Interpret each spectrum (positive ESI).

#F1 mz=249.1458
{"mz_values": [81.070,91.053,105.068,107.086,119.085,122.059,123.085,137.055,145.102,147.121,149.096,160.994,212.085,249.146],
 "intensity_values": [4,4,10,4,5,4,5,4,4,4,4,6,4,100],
 "assignment": ["C6H9+","C7H7+","C8H9+","C8H11+","C9H11+","","","","C11H13+","","C10H13O+","","",""]}
Identity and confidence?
Ion formula probably C15H21O3+. This spectrum alone may not be enough to confirm it. Estimated probability 0.61. It comes off at 3.9 min.
Chance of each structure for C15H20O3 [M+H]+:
Rupestonic acid, C=C(C(=O)O)C1CCC(C)C2CC(=O)C(C)=C2C1: 0.25
2-oxoeremophila-1(10),11(13)-dien-12-oic acid, C=C(C(=O)O)C1CCC2=CC(=O)CC(C)C2(C)C1: 0.05
C=C(C(=O)O)C1CCCC2(C)CC(=O)C(C)=C2C1: 0.04
Pterodonoic acid, C=C(C(=O)O)C1CCC2(C)CCC(=O)C(C)=C2C1: 0.03
other: 0.63

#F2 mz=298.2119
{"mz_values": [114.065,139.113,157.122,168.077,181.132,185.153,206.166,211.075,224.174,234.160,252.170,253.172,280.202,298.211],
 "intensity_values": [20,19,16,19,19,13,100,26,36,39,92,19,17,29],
 "assignment": ["C4H8N3O+","C9H15O+","C9H17O2+","C7H10N3O2+","C10H17N2O+","","C12H20N3+ loss of C3H8O3","","C12H22N3O+ loss of C3H6O2","C13H20N3O+ loss of C2H8O2","C13H22N3O2+ loss of C2H6O","","C15H26N3O2+ loss of H2O","C15H28N3O3+ precursor"]}
Annotation?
Ion C15H28N3O3+, likely [M+H]+ of C15H27N3O3; structure open. Estimated probability 0.74. It comes off at 3.9 min.

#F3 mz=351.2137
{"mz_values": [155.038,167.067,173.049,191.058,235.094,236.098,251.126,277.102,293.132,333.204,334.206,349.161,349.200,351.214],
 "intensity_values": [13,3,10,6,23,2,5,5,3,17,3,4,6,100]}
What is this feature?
Ion formula probably C18H32NaO5+. A better scan would help confirm this. It comes off at 3.9 min.

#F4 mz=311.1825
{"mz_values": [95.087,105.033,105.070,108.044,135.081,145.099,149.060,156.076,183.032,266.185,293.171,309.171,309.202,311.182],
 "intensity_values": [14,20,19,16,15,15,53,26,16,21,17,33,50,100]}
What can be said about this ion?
Losses from the precursor: H2O to 293.171. Low-mass fragments fit 95.087 C7H11+. Formula: undetermined. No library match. It comes off at 4.0 min.

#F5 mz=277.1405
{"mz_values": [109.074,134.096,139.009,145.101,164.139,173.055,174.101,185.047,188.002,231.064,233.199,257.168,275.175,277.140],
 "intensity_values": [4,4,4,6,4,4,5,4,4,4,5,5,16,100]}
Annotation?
Ion formula probably C14H22NaO4+. This ion alone may not settle the call. It comes off at 4.0 min.

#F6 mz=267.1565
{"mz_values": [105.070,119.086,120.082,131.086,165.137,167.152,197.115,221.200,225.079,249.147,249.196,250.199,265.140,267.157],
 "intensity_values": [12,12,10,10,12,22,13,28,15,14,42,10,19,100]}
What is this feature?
Losses from the precursor: H2O to 249.147. Formula: undetermined. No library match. It comes off at 4.0 min.

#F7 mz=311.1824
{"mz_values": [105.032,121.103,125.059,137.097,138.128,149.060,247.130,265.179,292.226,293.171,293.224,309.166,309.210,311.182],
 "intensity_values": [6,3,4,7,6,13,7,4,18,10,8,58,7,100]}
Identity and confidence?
Losses from the precursor: H2O to 293.171. Low-mass fragments fit 121.103 C9H13+. Formula: undetermined. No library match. It comes off at 4.1 min.

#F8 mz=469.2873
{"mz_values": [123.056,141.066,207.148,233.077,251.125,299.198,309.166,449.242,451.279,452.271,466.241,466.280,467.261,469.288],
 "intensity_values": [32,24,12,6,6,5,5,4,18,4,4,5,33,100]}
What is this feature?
Losses from the precursor: H2O to 451.279. Formula: undetermined. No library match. It comes off at 4.1 min.

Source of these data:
Organism or sample type: Homo sapiens
Instrument: maXis
Preparation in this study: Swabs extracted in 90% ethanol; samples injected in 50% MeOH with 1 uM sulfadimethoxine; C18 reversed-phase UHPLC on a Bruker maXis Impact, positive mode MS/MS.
Treatment: after probiotic supplement
Clinical group: pregnant
Material: rectal swab
Method: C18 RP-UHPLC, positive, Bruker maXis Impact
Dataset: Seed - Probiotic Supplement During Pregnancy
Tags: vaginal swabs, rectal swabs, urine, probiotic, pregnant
